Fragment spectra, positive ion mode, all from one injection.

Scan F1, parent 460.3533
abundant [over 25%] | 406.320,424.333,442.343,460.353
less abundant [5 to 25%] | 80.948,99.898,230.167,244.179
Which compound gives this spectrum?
Best ion formula, uncertain: C27H46N3O3+. Observed at 261 s.

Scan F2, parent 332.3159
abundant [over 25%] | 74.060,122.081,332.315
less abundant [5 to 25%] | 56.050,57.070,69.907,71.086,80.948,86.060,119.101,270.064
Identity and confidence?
Likely formula C19H42NO3 ([M]+, ion C19H42NO3+). Observed at 354 s.
Chance of each structure for C19H42NO3 [M]+: 0.20 CCCCCCCCCCCCCCC[N+](O)(CCO)CCO (in silico) | 0.80 other
Peak assignments: m/z 56.050 C3H6N+ | m/z 57.070 C4H9+ | m/z 71.086 C5H11+ | m/z 74.060 C3H8NO+ | m/z 86.060 C4H8NO+ | m/z 122.081 C4H12NO3+ | m/z 332.315 precursor

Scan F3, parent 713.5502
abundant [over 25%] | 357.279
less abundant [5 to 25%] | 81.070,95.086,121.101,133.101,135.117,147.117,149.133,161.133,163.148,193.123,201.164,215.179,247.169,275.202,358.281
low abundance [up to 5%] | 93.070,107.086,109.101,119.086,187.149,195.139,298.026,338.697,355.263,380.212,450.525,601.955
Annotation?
Possibly a dimer of the ion at 357.279. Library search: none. Candidate ion formulas, none certain: C48H73O4+ (88% of fragment height). Top candidate: [M+H]+ of C48H72O4. Assuming C48H73O4+: assigned ions: 357.279 C24H37O2+, 355.263 C24H35O2+, 275.202 C18H27O2+, 247.169 C16H23O2+, 215.179 C16H23+, 201.164 C15H21+, 195.139 C12H19O2+, 193.123 C12H17O2+, 163.148 C12H19+, 161.133 C12H17+, 149.133 C11H17+, 147.117 C11H15+, 135.117 C10H15+, 133.101 C10H13+, 121.101 C9H13+, 119.086 C9H11+, 107.086 C8H11+, 95.086 C7H11+, 93.070 C7H9+, 81.070 C6H9+. Observed at 470 s.

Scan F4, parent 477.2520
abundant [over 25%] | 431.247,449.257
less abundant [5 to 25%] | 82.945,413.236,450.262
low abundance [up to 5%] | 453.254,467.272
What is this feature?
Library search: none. No formula scored well. Mass differences fit CO to 449.257, CH2O2 to 431.247, CH2O2 + H2O to 413.236. Observed at 341 s.

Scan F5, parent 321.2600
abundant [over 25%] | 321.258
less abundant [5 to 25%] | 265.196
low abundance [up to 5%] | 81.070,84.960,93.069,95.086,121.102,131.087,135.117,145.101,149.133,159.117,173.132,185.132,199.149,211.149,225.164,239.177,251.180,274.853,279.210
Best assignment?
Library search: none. No formula scored well. Observed at 339 s.

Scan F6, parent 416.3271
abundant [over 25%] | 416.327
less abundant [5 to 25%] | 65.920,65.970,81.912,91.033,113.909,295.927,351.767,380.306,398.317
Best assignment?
Best ion formula, uncertain: C25H42N3O2+. Observed at 269 s.

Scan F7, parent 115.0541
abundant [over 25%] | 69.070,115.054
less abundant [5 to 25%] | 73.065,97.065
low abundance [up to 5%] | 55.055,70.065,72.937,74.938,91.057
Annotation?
Best ion formula, uncertain: C9H7+. May be an in-source fragment. Observed at 306 s.

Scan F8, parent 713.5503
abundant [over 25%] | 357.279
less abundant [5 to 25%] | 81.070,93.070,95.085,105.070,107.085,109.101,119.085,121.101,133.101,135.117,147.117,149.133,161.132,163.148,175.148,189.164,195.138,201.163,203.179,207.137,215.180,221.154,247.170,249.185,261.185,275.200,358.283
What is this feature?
Possibly a dimer of the ion at 357.279. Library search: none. Candidate ion formulas, none certain: C48H73O4+ (88% of fragment height). Observed at 309 s.

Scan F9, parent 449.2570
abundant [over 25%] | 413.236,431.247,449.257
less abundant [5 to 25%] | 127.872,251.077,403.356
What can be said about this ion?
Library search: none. Candidate ion formulas, none certain: C22H41O7S+ (71% of fragment height). Mass differences fit H2O to 431.247, 2 H2O to 413.236. Observed at 311 s.

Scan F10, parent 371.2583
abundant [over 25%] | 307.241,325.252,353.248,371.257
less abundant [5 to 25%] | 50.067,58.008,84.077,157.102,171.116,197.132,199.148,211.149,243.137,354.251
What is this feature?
Likely 3-alpha-7-beta-12-keto, CC(CCC(=O)O)C1CCC2C3C(O)CC4CC(O)CCC4(C)C3CC(=O)C12C or a close isomer (C24H38O5, [M+H-2H2O]+). Likely class: Steroids and steroid derivatives. Observed at 248 s.
Chance of each structure: 0.47 3-alpha-7-beta-12-keto, CC(CCC(=O)O)C1CCC2C3C(O)CC4CC(O)CCC4(C)C3CC(=O)C12C as [M+H-2H2O]+ | 0.05 9(11),(5beta)-Cholenic acid-3alpha-ol-12-one, CC(CCC(=O)O)C1CCC2C3CCC4CC(O)CCC4(C)C3=CC(=O)C12C as [M+H-H2O]+ | 0.48 other
Peak assignments: m/z 157.102 C12H13+ | m/z 197.132 C15H17+ | m/z 199.148 C15H19+ | m/z 211.149 C16H19+ | m/z 243.137 C16H19O2+ | m/z 307.241 C23H31+ | m/z 325.252 C23H33O+ | m/z 353.248 C24H33O2+ | m/z 371.257 precursor

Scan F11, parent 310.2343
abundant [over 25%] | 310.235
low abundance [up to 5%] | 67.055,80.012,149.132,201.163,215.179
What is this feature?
Best ion formula, uncertain: C16H33NNaO3+. This ion alone may not settle the call. Observed at 305 s.
Peak assignments: m/z 67.055 C5H7+ | m/z 149.132 C11H17+ | m/z 201.163 C15H21+ | m/z 215.179 C16H23+ | m/z 310.235 precursor

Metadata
MS platform: Q Exactive
Sample: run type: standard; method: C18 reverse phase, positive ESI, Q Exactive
Study: ONR Primary Bile acids
MassIVE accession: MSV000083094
